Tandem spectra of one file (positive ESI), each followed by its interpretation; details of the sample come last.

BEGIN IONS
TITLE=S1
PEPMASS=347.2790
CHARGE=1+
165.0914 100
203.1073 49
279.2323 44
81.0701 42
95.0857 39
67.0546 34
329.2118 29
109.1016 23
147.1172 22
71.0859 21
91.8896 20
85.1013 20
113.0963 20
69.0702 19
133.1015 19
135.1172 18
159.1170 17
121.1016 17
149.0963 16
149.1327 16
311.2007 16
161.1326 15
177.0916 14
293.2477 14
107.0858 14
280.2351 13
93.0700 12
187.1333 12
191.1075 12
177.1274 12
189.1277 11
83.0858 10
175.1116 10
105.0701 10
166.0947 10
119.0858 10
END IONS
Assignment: Losses from the precursor: 3 H2O to 293.2477. Low-mass fragments fit 147.1172 C11H15+, 135.1172 C10H15+, 133.1015 C10H13+, 121.1016 C9H13+, 119.0858 C9H11+, 113.0963 C7H13O+, 109.1016 C8H13+, 107.0858 C8H11+, 105.0701 C8H9+, 95.0857 C7H11+, 93.0700 C7H9+, 85.1013 C6H13+, 83.0858 C6H11+, 81.0701 C6H9+, 71.0859 C5H11+, 69.0702 C5H9+, 67.0546 C5H7+. Elutes at 4.8 min.

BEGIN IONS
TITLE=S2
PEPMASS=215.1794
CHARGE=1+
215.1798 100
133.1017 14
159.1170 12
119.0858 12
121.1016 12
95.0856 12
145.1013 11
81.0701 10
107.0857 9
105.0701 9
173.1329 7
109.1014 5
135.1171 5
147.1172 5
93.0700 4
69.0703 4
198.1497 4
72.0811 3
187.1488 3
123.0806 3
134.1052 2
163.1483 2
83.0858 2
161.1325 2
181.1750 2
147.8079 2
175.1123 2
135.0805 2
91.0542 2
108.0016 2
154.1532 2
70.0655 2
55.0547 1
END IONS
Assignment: Losses from the precursor: C2H4 to 187.1488, C3H6 to 173.1329, C4H8 to 159.1170, C5H8 to 147.1172. Low-mass fragments fit 173.1329 C13H17+, 163.1483 C12H19+, 161.1325 C12H17+, 159.1170 C12H15+, 147.1172 C11H15+, 145.1013 C11H13+, 135.1171 C10H15+, 133.1017 C10H13+, 121.1016 C9H13+, 119.0858 C9H11+, 109.1014 C8H13+, 107.0857 C8H11+, 105.0701 C8H9+, 95.0856 C7H11+, 93.0700 C7H9+, 91.0542 C7H7+, 83.0858 C6H11+, 81.0701 C6H9+, 69.0703 C5H9+, 55.0547 C4H7+. Elutes at 4.9 min.

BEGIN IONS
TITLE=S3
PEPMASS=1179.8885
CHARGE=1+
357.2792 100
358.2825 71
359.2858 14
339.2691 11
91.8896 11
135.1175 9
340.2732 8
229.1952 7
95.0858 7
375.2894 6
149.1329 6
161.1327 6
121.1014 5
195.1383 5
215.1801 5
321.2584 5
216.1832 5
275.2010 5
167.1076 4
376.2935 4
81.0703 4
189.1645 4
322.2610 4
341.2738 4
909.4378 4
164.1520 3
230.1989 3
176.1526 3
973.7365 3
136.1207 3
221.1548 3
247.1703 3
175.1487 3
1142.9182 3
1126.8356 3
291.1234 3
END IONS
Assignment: Low-mass fragments fit 161.1327 C12H17+, 149.1329 C11H17+, 135.1175 C10H15+, 121.1014 C9H13+, 95.0858 C7H11+. Elutes at 5.0 min.

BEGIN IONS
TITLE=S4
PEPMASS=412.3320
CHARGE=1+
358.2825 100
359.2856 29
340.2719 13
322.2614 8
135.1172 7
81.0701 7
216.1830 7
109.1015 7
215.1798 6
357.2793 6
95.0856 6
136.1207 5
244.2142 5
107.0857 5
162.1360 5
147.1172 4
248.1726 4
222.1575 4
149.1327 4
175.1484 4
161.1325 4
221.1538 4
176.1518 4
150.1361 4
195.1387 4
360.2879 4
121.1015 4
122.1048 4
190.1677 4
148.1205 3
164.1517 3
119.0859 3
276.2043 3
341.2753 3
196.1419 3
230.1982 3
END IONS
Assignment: Low-mass fragments fit 135.1172 C10H15+, 109.1015 C8H13+, 107.0857 C8H11+, 95.0856 C7H11+, 81.0701 C6H9+. Elutes at 5.0 min.

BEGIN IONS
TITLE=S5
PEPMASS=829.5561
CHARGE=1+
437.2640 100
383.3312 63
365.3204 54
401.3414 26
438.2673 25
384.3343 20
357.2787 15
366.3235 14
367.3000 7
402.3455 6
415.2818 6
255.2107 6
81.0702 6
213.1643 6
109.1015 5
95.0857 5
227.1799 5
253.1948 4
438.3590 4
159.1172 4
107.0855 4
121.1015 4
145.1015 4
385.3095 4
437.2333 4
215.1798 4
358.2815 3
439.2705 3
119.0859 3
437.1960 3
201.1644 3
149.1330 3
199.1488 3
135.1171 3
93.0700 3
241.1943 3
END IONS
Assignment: Low-mass fragments fit 109.1015 C8H13+, 95.0857 C7H11+, 81.0702 C6H9+. Elutes at 5.1 min.

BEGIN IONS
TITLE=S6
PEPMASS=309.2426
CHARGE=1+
137.0601 100 C8H9O2+
81.0701 48 C6H9+
277.1804 41
109.1014 40 C8H13+
135.1171 37 C10H15+
95.0856 35 C7H11+
121.1014 31 C9H13+
293.2110 27 C18H29O3+
67.0546 27 C5H7+
83.0857 26 C6H11+
277.2166 23 C18H29O2+
147.1172 19 C11H15+
119.0858 19 C9H11+
107.0857 18 C8H11+
149.1327 18 C11H17+
93.0700 17 C7H9+
161.1326 17 C12H17+
149.0964 17 C10H13O+
163.1119 16 C11H15O+
69.0703 16 C5H9+
123.1171 15 C9H15+
133.1015 15 C10H13+
111.0808 15 C7H11O+
295.1898 15
79.0546 14 C6H7+
291.2328 14 C19H31O2+
145.1017 13 C11H13+
111.0443 13 C6H7O2+
125.0963 13 C8H13O+
99.0805 11 C6H11O+
123.0807 11 C8H11O+
275.2005 11 C18H27O2+
163.1481 11 C12H19+
159.1170 10 C12H15+
57.0704 10 C4H9+
131.0859 9 C10H11+
END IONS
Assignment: A weak lead: FA 19:3;O, C19H32O3, [M+H]+. Elutes at 5.1 min.

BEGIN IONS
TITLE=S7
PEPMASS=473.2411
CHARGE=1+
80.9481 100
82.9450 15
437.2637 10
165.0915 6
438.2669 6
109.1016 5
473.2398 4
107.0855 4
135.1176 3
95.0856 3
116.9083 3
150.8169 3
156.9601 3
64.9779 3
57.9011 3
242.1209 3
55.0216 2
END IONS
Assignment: Losses from the precursor: HCl to 437.2637. Low-mass fragments fit 165.0915 C10H13O2+. Elutes at 5.1 min.

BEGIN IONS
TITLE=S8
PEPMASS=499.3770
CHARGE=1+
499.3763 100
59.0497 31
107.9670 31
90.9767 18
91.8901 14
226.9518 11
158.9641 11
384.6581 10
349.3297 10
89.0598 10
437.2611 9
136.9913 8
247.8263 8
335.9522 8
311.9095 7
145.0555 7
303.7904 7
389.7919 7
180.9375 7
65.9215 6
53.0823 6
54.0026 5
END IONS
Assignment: Best ion formula, uncertain: C30H52NaO4+. A better scan would help confirm this. Elutes at 5.2 min.

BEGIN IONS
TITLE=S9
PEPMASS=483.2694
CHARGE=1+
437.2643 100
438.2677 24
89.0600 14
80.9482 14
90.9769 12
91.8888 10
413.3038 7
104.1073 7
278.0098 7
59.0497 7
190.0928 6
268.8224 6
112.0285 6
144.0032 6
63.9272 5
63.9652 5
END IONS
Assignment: Losses from the precursor: CH2O2 to 437.2643. Low-mass fragments fit 104.1073 C5H14NO+, 89.0600 C4H9O2+, 59.0497 C3H7O+. Elutes at 5.5 min.

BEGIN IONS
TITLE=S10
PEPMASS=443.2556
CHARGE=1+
165.0913 100 C10H13O2+
69.0703 20 C5H9+
109.1015 16 C8H13+
81.0701 15 C6H9+
205.1227 12 C13H17O2+
95.0856 12 C7H11+
90.9768 10
166.0946 10
149.0965 9 C10H13O+
123.1170 9 C9H15+
191.1070 8 C12H15O2+
217.1226 8 C14H17O2+
57.0704 7 C4H9+
119.0857 7 C9H11+
83.0858 6 C6H11+
443.2576 6 C25H40KO4+ precursor
203.1070 6 C13H15O2+
177.0913 6 C11H13O2+
111.1171 6 C8H15+
317.2063 5
179.1073 5 C11H15O2+
189.0913 5 C12H13O2+
149.1325 5 C11H17+
107.0855 4 C8H11+
414.1837 4
231.1381 4
93.0703 4
99.0808 4
385.8014 4
163.1120 4
305.7918 4
55.0549 3
257.0311 3
312.0602 3
272.2412 3
71.0898 3
END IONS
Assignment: [M+K]+ of C25H40O4; a weak lead is methyl (3alpha)-3-hydroxy-12-oxocholan-24-oate, COC(=O)CCC(C)C1CCC2C3CCC4CC(O)CCC4(C)C3CC(=O)C12C or something close to it. Another ion of the same compound would help confirm this. Elutes at 5.5 min.

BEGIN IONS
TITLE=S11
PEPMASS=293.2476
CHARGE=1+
81.0701 100 C6H9+
95.0856 96 C7H11+
67.0546 67 C5H7+
90.9768 53
109.1014 49 C8H13+
221.1174 34
293.2476 32 C19H33O2+ precursor
123.1171 24 C9H15+
121.1015 22 C9H13+
135.1172 20 C10H15+
107.0857 20 C8H11+
93.0700 18 C7H9+
158.9645 16
137.1330 15 C10H17+
133.1016 15 C10H13+
203.1072 15
79.0544 14 C6H7+
277.2157 14
57.0704 13 C4H9+
261.2214 12 C18H29O+
149.1327 12 C11H17+
131.0862 11 C10H11+
105.0701 11 C8H9+
179.1433 11 C12H19O+
69.0702 10 C5H9+
83.0858 10 C6H11+
161.0962 10 C11H13O+
71.0859 10 C5H11+
119.0859 10 C9H11+
151.1483 9 C11H19+
243.2110 9 C18H27+
161.1327 9 C12H17+
97.0650 9 C6H9O+
137.0967 8 C9H13O+
91.0543 8 C7H7+
145.1016 8 C11H13+
END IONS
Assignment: A weak lead: FA 18:3 methyl ester, C19H32O2, [M+H]+. Elutes at 5.5 min.

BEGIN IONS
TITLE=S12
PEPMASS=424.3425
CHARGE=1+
371.2948 100 C25H39O2+
372.2981 32
339.2684 12 C24H35O+
81.0701 12 C6H9+
135.1172 11 C10H15+
147.1172 10 C11H15+
215.1797 10 C16H23+
149.1328 10 C11H17+
175.1486 10 C13H19+
95.0856 10 C7H11+
161.1326 10 C12H17+
321.2579 9 C24H33+
121.1015 9 C9H13+
109.1014 9 C8H13+
229.1956 8 C17H25+
235.1692 8 C15H23O2+
209.1541 8 C13H21O2+
107.0857 7 C8H11+
201.1645 7 C15H21+
133.1015 6 C10H13+
261.1852 6
189.1641 6 C14H21+
119.0859 6 C9H11+
163.1484 6 C12H19+
115.0756 5 C6H11O2+
243.2108 5
203.1800 5 C15H23+
275.2003 5
195.1384 4 C12H19O2+
93.0700 4 C7H9+
203.1436 4 C14H19O+
177.1279 4
105.0701 4
340.2714 4
389.3057 3
289.2162 3
END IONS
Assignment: [M+NH4]+ of C25H42O4; probably Methyl Deoxycholate, COC(=O)CCC(C)C1CCC2C3CCC4CC(O)CCC4(C)C3CC(O)C12C or a near isomer. Class: Steroids and steroid derivatives. Elutes at 5.7 min.
Structure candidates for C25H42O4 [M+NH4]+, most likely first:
- Methyl Deoxycholate, COC(=O)CCC(C)C1CCC2C3CCC4CC(O)CCC4(C)C3CC(O)C12C, p=0.39
- COC(=O)CCC(C)C1CCC2C3C(O)CC4CC(O)CCC4(C)C3CCC12C, p=0.08
- COC(=O)CCC(C)C1CCC2C3CC(O)C4CC(O)CCC4(C)C3CCC12C, p=0.04
- COC(=O)CCC(C)C1CCC2C3CCC4CC(O)CCC4(C)C3C(O)CC12C, p=0.03
- none of these, p=0.46

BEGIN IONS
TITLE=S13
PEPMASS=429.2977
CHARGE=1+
429.2976 100 C25H42NaO4+ precursor
85.0285 20 C4H5O2+
311.2934 5
95.0856 4 C7H11+
91.8883 3
60.0813 3
93.0699 3 C7H9+
385.4112 2
103.0764 2 C5H11O2+
133.1013 2 C10H13+
215.0058 2
91.8907 2
101.0598 2 C5H9O2+
125.1519 2
END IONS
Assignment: [M+Na]+ of C25H42O4; probably Methyl Deoxycholate, COC(=O)CCC(C)C1CCC2C3CCC4CC(O)CCC4(C)C3CC(O)C12C or a near isomer. Class: Steroids and steroid derivatives. Another ion of the same compound would help confirm this. Elutes at 5.7 min.

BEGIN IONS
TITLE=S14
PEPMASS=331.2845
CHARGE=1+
245.2265 100 C18H29+
81.0701 90 C6H9+
69.0703 89 C5H9+
263.2372 87 C18H31O+
83.0857 84 C6H11+
97.1013 79 C7H13+
95.0856 78 C7H11+
109.1014 57 C8H13+
133.1016 46 C10H13+
67.0546 45 C5H7+
149.1327 43 C11H17+
57.0704 40 C4H9+
123.1171 39 C9H15+
121.1015 38 C9H13+
161.1327 34 C12H17+
147.1172 32 C11H15+
55.0548 32 C4H7+
111.1171 29 C8H15+
93.0699 29 C7H9+
107.0857 27 C8H11+
119.0859 27 C9H11+
135.1172 27 C10H15+
175.1485 24 C13H19+
71.0859 23 C5H11+
246.2298 23
151.1120 22 C10H15O+
264.2408 21
163.1485 21 C12H19+
167.1434 21 C11H19O+
105.0701 16 C8H9+
187.1335 15 C10H19O3+
91.0543 15 C7H7+
111.0807 15 C7H11O+
165.1276 15 C11H17O+
165.1642 15 C12H21+
189.1639 14
END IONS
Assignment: [M+H]+ of C19H38O4; a weak lead is methyl 10,18-dihydroxyoctadecanoate, COC(=O)CCCCCCCCC(O)CCCCCCCCO or something close to it. Class: Fatty Acyls. Elutes at 5.9 min.
Structure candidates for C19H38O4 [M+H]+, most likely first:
- methyl 9,18-dihydroxyoctadecanoate, COC(=O)CCCCCCCC(O)CCCCCCCCCO, p=0.18
- methyl 10,18-dihydroxyoctadecanoate, COC(=O)CCCCCCCCC(O)CCCCCCCCO, p=0.16
- methyl 9,10-dihydroxyoctadecanoate, CCCCCCCCC(O)C(O)CCCCCCCC(=O)OC, p=0.04
- none of these, p=0.62

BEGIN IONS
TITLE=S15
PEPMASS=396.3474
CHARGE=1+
86.0966 100 C5H12N+
132.1022 66 C6H14NO2+
72.0811 59 C4H10N+
118.0867 34 C5H12NO2+
337.1834 28
352.3206 23 C22H42NO2+
355.1937 13
299.1161 11
189.0062 9
271.0844 8
91.8901 8
335.1670 6
338.1874 6
317.2829 6
69.0703 6 C5H9+
97.1014 5 C7H13+
95.0855 5 C7H11+
170.8162 5
210.1356 5
91.8878 5
200.7953 5
109.1013 5 C8H13+
143.8978 5
54.0725 3
END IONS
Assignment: Likely formula C24H45NO3 ([M+H]+, ion C24H46NO3+). Class: Carboxylic acids and derivatives. Elutes at 6.0 min.

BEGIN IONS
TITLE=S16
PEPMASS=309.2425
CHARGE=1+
277.2166 100 C18H29O2+
249.2213 27 C17H29O+
278.2192 21
179.1434 16 C12H19O+
81.0701 15 C6H9+
259.2059 14 C18H27O+
241.1953 12 C18H25+
83.0858 10 C6H11+
309.2429 10 C19H33O3+ precursor
231.2107 9 C17H27+
107.0858 8 C8H11+
109.1015 8 C8H13+
90.9769 8
121.1016 8 C9H13+
95.0856 7 C7H11+
67.0547 7 C5H7+
145.1017 7 C11H13+
135.1169 7 C10H15+
193.1593 7 C13H21O+
71.0859 7 C5H11+
105.0701 6 C8H9+
143.0858 6 C11H11+
57.0704 6 C4H9+
133.1018 6 C10H13+
123.0807 5 C8H11O+
161.1331 5 C12H17+
97.0649 5 C6H9O+
165.1274 5 C11H17O+
177.1635 5 C13H21+
295.2286 4
190.8275 4
260.8822 4
249.8506 4
97.1014 4 C7H13+
193.9147 4
91.0543 4
END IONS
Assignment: Likely formula C19H32O3 ([M+H]+, ion C19H33O3+). Elutes at 6.0 min.

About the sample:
Species: Homo sapiens
MS platform: Q Exactive
Preparation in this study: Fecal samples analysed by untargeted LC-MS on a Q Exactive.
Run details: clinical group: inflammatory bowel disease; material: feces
Study: IBD Stool Samples Metabolomics
Keywords: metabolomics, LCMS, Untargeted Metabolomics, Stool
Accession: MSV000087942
